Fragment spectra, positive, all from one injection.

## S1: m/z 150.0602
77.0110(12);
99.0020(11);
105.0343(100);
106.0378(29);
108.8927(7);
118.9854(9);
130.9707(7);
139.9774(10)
Tentative composition C7H10NaO2+. The selected precursor is its M+1 isotope peak. Retention time: 745 s.

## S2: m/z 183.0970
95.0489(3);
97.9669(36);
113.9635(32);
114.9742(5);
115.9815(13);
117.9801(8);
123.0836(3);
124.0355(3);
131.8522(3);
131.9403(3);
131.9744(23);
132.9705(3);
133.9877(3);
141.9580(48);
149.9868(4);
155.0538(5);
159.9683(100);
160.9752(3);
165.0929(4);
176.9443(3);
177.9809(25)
Reads as inorganic or metal-containing ion. Estimated probability 0.80. Retention time: 742 s.

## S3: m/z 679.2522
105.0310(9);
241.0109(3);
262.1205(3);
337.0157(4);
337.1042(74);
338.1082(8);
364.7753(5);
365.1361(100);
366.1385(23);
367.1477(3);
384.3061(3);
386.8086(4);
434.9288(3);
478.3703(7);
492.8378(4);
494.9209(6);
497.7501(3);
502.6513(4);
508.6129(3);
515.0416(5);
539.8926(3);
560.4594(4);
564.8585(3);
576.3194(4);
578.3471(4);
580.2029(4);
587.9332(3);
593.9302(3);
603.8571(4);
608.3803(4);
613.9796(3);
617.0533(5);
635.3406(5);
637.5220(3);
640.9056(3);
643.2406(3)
Tentative formulas, best first: C38H40NaO10+, score 0.14. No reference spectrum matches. Retention time: 753 s.

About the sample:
Sample origin: Homo sapiens
Mass spectrometer: maXis
Run details: material: feces
Dataset: Danone fermentation study
Tags: fecal, fermentation, fermented foods
